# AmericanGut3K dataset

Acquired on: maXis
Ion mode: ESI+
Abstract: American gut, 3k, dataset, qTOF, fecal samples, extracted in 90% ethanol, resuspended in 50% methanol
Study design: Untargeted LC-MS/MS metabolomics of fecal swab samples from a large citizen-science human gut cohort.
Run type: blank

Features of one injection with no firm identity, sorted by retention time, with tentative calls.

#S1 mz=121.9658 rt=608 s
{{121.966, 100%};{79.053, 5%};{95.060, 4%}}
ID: Reads as inorganic or metal-containing ion. A better scan would help confirm this. Estimated probability 0.67.

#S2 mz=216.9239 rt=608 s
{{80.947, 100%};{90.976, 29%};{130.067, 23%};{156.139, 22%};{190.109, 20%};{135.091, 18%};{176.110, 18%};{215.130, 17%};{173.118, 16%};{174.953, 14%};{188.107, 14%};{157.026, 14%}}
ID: Probably not a sample metabolite as such: salt cluster ion, C2H2O4ClNa4+. A better scan would help confirm this. Estimated probability 0.95.

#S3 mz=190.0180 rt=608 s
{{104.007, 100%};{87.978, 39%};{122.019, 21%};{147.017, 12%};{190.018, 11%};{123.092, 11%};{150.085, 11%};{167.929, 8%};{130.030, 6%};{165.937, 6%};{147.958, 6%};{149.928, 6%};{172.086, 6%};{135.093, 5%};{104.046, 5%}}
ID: Formula: undetermined. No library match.

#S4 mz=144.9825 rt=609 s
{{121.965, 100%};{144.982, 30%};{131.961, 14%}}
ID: Reads as inorganic or metal-containing ion. Estimated probability 0.80.

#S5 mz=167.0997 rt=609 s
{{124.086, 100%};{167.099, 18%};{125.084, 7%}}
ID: C8H12N3O+; most likely C8H11N3O as [M+H]+. No structure assigned. Likely class: Organonitrogen compounds. What was isolated is the M+1 isotope of that ion. Estimated probability 0.85.

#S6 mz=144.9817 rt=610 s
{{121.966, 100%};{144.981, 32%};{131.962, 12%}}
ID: Reads as inorganic or metal-containing ion. Estimated probability 0.80.

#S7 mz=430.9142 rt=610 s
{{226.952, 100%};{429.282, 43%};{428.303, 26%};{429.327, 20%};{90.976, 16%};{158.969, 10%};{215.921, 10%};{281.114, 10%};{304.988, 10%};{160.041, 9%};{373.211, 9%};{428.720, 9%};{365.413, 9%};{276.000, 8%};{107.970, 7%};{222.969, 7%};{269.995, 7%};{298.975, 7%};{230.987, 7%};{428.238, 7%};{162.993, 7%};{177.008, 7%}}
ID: Reads as inorganic or metal-containing ion. A better scan would help confirm this. Estimated probability 0.61.

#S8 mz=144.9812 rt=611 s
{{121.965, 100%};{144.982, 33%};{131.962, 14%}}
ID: Reads as inorganic or metal-containing ion. Estimated probability 0.80.

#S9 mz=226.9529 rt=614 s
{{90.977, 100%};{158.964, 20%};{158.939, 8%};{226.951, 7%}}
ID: Probably not a sample metabolite as such: salt cluster ion, C3H3O6Na4+. Estimated probability 0.97.

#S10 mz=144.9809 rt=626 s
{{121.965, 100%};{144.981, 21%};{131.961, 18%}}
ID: Reads as inorganic or metal-containing ion. Estimated probability 0.80.

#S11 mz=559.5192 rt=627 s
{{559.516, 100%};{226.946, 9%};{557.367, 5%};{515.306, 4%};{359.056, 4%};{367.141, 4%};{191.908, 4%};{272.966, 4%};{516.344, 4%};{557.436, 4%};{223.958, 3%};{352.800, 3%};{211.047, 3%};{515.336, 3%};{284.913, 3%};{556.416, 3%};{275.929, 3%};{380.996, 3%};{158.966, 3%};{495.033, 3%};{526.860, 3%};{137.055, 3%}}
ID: Best ion formula, uncertain: C34H68N2NaO2+. Another ion of the same compound would help confirm this.

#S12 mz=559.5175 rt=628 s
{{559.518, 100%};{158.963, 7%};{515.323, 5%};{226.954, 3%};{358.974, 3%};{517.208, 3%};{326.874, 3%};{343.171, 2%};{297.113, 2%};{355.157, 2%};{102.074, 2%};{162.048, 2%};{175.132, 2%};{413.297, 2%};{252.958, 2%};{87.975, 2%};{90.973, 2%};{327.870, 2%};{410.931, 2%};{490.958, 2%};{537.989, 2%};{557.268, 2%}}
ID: Best ion formula, uncertain: C34H68N2NaO2+. Another ion of the same compound would help confirm this.

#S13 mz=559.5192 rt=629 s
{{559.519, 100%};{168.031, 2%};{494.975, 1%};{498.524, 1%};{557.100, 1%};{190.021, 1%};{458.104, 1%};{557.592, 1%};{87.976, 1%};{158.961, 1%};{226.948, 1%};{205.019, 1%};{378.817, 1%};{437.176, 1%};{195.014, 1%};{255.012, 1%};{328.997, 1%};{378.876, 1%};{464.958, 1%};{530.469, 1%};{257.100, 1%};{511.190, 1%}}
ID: Best ion formula, uncertain: C34H68N2NaO2+. Another ion of the same compound would help confirm this.

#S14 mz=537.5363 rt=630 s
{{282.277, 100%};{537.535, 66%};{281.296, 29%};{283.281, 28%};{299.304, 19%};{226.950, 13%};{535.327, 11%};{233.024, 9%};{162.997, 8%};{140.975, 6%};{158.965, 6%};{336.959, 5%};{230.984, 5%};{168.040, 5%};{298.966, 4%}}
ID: Tentatively N-[2-(hexadecanoylamino)ethyl]hexadecanamide, CCCCCCCCCCCCCCCC(=O)NCCNC(=O)CCCCCCCCCCCCCCC or a related isomer (C34H68N2O2, [M+H]+). Likely class: Fatty Acyls. Estimated probability 0.66.
Candidates for C34H68N2O2 [M+H]+, with the chance of each: N-[2-(hexadecanoylamino)ethyl]hexadecanamide, CCCCCCCCCCCCCCCC(=O)NCCNC(=O)CCCCCCCCCCCCCCC: 0.66 | other: 0.34
Assigned peaks: m/z 282.277 C18H36NO+ | m/z 299.304 C18H39N2O+ | m/z 537.535 precursor
